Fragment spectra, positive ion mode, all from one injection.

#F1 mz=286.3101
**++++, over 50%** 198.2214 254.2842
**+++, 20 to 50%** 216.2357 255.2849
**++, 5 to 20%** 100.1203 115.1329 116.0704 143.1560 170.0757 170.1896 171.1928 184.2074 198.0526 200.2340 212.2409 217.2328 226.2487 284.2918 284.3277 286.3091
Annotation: Likely formula C18H39NO ([M+H]+, ion C18H40NO+). A better scan would help confirm this. (p = 0.91). RT = 549 s.
Annotated peaks: 286.3091 C18H40NO+ (precursor) | 254.2842 C17H36N+ | 198.2214 C13H28N+ | 184.2074 C12H26N+

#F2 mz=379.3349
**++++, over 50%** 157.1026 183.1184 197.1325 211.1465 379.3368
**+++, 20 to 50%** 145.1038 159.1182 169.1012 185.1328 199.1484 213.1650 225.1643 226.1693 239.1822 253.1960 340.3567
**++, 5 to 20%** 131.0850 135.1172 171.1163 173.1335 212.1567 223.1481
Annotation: Likely formula C28H46O2 ([M+H-2H2O]+, ion C28H43+). Likely class: Steroids and steroid derivatives. (p = 0.79). RT = 549 s.
Annotated peaks: 379.3368 C28H43+ (precursor) | 253.1960 C19H25+ | 225.1643 C17H21+ | 223.1481 C17H19+ | 213.1650 C16H21+ | 212.1567 C16H20+• | 199.1484 C15H19+ | 197.1325 C15H17+ | 185.1328 C14H17+ | 183.1184 C14H15+ | 173.1335 C13H17+ | 171.1163 C13H15+ | 169.1012 C13H13+ | 159.1182 C12H15+ | 157.1026 C12H13+ | 135.1172 C10H15+ | 131.0850 C10H11+

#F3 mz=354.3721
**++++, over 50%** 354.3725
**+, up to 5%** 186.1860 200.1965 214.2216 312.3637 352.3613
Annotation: Tentative composition C23H48NO+. RT = 559 s

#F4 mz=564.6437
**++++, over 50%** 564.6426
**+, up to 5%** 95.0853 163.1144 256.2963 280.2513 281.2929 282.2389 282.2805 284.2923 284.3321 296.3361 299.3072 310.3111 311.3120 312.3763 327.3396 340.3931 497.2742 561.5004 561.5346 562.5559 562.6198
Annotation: Tentative composition C39H82N+. RT = 554 s

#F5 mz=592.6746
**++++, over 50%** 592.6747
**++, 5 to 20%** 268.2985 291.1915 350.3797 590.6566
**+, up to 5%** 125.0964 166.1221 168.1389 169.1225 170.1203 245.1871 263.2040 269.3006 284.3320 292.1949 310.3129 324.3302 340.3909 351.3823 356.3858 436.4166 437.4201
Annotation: The ion is C41H86N+. A better scan would help confirm this. RT = 553 s

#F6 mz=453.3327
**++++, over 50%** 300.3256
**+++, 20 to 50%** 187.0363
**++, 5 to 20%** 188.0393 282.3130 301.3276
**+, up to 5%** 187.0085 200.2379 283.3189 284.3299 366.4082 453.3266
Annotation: Tentative composition C28H46NaO3+. A better scan would help confirm this. RT = 552 s

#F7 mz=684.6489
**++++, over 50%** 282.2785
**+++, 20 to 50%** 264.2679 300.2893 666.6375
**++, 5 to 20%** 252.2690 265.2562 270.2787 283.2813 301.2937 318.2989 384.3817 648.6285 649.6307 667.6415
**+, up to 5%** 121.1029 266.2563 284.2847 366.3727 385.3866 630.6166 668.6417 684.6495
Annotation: A weak lead: Cer 42:0;O4, C42H85NO5, [M+H]+. (p = 0.53). RT = 551 s.
Annotated peaks: 684.6495 C42H86NO5+ (precursor) | 666.6375 C42H84NO4+ | 648.6285 C42H82NO3+ | 630.6166 C42H80NO2+ | 300.2893 C18H38NO2+ | 282.2785 C18H36NO+ | 270.2787 C17H36NO+ | 264.2679 C18H34N+ | 252.2690 C17H34N+

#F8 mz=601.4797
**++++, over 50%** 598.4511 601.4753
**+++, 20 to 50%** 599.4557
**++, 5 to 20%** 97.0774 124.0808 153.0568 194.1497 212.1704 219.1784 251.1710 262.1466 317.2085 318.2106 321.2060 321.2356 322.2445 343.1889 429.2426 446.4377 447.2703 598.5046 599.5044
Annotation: By mass alone: 97.0774 C5H9N2+. No formula scored well. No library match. RT = 545 s

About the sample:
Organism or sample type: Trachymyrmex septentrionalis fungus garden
Acquired on: maXis
Study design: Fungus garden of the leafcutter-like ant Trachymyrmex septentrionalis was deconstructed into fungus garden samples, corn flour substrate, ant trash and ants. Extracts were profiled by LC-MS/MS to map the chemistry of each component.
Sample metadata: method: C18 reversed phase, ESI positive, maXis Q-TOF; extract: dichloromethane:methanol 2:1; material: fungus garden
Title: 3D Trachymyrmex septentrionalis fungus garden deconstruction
Keywords: Trachymyrmex septentrionalis, Fungus garden
Repository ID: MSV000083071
